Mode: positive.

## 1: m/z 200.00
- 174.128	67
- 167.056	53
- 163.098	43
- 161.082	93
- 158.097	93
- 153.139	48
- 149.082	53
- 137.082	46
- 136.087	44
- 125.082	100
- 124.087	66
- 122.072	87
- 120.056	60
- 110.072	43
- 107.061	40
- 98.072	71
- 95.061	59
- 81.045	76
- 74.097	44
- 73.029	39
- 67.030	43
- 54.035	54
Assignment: Not annotated. Retention time: 664 s.

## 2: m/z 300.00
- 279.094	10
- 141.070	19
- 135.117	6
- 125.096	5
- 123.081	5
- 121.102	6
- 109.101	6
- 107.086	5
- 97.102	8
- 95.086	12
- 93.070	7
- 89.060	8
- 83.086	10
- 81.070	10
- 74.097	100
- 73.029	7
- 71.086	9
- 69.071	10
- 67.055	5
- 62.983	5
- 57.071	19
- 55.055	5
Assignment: Fragments with one fitting formula: 97.102 C7H13+, 95.086 C7H11+, 93.070 C7H9+, 89.060 C4H9O2+, 83.086 C6H11+, 81.070 C6H9+, 74.097 C4H12N+. Retention time: 664 s.

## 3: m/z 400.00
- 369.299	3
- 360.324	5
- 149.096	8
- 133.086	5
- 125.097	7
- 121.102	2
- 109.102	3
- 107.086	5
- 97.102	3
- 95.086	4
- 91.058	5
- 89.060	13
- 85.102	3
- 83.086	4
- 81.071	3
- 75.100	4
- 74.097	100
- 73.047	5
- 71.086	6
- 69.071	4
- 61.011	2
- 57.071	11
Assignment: Reads as siloxane background ion. A better scan would help confirm this. Estimated probability 0.93. Retention time: 664 s.

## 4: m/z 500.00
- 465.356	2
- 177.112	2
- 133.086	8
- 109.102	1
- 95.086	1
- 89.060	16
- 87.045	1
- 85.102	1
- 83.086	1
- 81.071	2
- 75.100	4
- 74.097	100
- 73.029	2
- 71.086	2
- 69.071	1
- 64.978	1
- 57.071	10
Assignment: Fragments with one fitting formula: 133.086 C6H13O3+, 89.060 C4H9O2+, 74.097 C4H12N+. Commonly read as 89.060 (polyethylene glycol unit), though other structures fit. Retention time: 664 s.

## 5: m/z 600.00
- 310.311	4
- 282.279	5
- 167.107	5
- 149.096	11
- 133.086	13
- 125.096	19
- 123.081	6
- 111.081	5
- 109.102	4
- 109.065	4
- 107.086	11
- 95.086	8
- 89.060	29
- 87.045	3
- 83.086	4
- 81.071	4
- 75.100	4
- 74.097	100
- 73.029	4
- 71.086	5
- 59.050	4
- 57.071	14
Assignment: Reads as siloxane background ion. A better scan would help confirm this. Estimated probability 0.93. Retention time: 664 s.

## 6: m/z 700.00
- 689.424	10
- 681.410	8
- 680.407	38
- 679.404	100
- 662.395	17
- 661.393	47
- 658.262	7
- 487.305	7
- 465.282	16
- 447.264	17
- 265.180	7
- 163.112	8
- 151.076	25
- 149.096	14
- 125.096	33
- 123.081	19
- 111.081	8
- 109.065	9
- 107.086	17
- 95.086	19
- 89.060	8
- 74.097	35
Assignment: Fragments with one fitting formula: 163.112 C11H15O+, 151.076 C9H11O2+, 149.096 C10H13O+, 125.096 C8H13O+, 123.081 C8H11O+, 111.081 C7H11O+, 109.065 C7H9O+, 107.086 C8H11+, 95.086 C7H11+, 89.060 C4H9O2+, 74.097 C4H12N+. Retention time: 665 s.

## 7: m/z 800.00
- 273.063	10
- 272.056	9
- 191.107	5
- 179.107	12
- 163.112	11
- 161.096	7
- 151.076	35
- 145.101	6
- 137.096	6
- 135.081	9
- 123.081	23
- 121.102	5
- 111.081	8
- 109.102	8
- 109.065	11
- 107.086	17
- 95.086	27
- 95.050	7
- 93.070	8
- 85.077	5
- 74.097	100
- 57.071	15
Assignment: Fragments with one fitting formula: 163.112 C11H15O+, 145.101 C11H13+, 137.096 C9H13O+, 135.081 C9H11O+, 123.081 C8H11O+, 121.102 C9H13+, 111.081 C7H11O+, 109.102 C8H13+, 109.065 C7H9O+, 107.086 C8H11+, 95.086 C7H11+, 95.050 C6H7O+, 93.070 C7H9+, 85.077 C4H9N2+, 74.097 C4H12N+. Retention time: 665 s.

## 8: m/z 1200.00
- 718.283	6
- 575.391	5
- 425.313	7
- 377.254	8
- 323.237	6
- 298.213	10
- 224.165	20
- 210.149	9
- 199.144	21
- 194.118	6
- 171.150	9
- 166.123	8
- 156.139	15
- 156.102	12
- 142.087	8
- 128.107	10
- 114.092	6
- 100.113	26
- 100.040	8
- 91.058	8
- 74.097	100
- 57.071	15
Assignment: Fragments with one fitting formula: 171.150 C9H19N2O+, 166.123 C10H16NO+, 156.139 C9H18NO+, 156.102 C8H14NO2+, 142.087 C7H12NO2+, 128.107 C7H14NO+, 114.092 C6H12NO+, 100.113 C6H14N+, 100.040 C4H6NO2+, 74.097 C4H12N+. Retention time: 665 s.

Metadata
MS platform: Q Exactive HF
Preparation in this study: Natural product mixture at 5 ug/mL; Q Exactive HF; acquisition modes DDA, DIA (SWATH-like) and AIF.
Dose: 5 ug/mL
Method: data-independent acquisition (DIA/SWATH), Q Exactive HF
Run type: standard
Material: mixture of natural product standards
Title: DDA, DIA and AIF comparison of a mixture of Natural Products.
